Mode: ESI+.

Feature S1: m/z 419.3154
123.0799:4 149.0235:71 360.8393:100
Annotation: Likely formula C26H42O4 ([M+H]+, ion C26H43O4+). Retention 803 s.

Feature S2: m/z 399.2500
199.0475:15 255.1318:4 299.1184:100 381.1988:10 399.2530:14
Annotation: Ion formula C18H40O7P+; adduct and structure open. This scan alone may not settle the call. Some main peaks are unassigned, so the spectrum may be mixed. Retention 806 s.

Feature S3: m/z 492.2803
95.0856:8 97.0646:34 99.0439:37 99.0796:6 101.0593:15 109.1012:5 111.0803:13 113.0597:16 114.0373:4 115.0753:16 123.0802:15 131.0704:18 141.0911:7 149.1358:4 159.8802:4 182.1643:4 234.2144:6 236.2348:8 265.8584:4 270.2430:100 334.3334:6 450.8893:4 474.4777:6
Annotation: Fragments with one fitting formula: 141.0911 C8H13O2+, 131.0704 C6H11O3+, 115.0753 C6H11O2+, 113.0597 C6H9O2+, 111.0803 C7H11O+, 109.1012 C8H13+, 99.0439 C5H7O2+, 95.0856 C7H11+. Retention 806 s.

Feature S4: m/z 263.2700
104.9923:11 132.1384:100[C7H18NO+] 245.1539:6 245.2265:4
Annotation: Tentative composition C14H35N2O2+. Confidence 0.74. Retention 807 s.

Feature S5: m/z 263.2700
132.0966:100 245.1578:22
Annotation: Tentative composition C14H35N2O2+. This scan alone may not settle the call. Some main peaks are unassigned, so the spectrum may be mixed. Retention 808 s.

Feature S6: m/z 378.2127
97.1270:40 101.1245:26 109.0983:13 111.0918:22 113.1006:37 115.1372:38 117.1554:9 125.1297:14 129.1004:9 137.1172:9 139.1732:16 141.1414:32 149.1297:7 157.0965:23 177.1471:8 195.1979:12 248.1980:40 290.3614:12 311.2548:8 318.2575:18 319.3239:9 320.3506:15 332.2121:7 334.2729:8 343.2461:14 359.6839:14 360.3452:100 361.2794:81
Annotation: Tentative composition C17H32NO8+. This scan alone may not settle the call. Retention 810 s.

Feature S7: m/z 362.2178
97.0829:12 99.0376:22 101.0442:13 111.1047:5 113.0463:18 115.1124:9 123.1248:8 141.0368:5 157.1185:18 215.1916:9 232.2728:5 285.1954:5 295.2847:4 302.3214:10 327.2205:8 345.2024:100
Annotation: Ion formula C17H32NO7+; adduct and structure open. This scan alone may not settle the call. Retention 812 s.

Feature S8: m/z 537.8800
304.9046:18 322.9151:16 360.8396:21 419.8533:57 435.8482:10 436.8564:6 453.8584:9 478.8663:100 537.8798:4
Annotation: Likely inorganic or metal-containing ion. Confidence 0.80. Retention 812 s.

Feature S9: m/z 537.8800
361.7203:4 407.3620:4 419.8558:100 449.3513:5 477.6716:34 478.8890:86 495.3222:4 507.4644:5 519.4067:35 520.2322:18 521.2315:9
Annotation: Likely inorganic or metal-containing ion. This scan alone may not settle the call. Confidence 0.78. Retention 812 s.

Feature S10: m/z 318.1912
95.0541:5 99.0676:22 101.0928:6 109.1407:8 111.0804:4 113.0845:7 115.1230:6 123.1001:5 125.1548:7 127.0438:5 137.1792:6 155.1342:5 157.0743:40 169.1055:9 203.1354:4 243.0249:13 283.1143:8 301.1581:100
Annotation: Ion formula C15H28NO6+; adduct and structure open. This scan alone may not settle the call. Retention 815 s.

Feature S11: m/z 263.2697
104.9922:8 132.1384:100[C7H18NO+] 245.1527:5
Annotation: Tentative composition C14H35N2O2+. Confidence 0.74. Retention 816 s.

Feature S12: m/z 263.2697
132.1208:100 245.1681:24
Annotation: Tentative composition C14H35N2O2+. This scan alone may not settle the call. Some main peaks are unassigned, so the spectrum may be mixed. Retention 817 s.

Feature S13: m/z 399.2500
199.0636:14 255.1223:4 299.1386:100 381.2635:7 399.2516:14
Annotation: Ion formula C18H40O7P+; adduct and structure open. This scan alone may not settle the call. Some main peaks are unassigned, so the spectrum may be mixed. Retention 821 s.

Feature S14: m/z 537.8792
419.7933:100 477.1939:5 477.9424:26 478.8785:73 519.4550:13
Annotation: Likely inorganic or metal-containing ion. This scan alone may not settle the call. Confidence 0.78. Retention 824 s.

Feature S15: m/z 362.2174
95.0750:9 97.0647:54[C6H9O+] 99.0438:79[C5H7O2+] 101.0596:30[C5H9O2+] 111.0809:20[C7H11O+] 113.0599:45[C6H9O2+] 115.0753:22[C6H11O2+] 123.0804:23[C8H11O+] 131.0705:23[C6H11O3+] 141.0905:15[C8H13O2+] 147.1450:10 157.0859:21[C8H13O3+] 170.0216:9 174.1842:11 229.8960:25 243.1582:11[C13H23O4+] 298.8588:11 302.8259:14 310.0746:8 318.8240:11 319.8320:94 320.8386:100 321.8438:11 325.9077:10 337.8398:35
Annotation: Likely formula C17H28O7 ([M+NH4]+, ion C17H32NO7+). This scan alone may not settle the call. Confidence 0.75. Retention 825 s.

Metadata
Instrument: LTQ Velos ETD
Run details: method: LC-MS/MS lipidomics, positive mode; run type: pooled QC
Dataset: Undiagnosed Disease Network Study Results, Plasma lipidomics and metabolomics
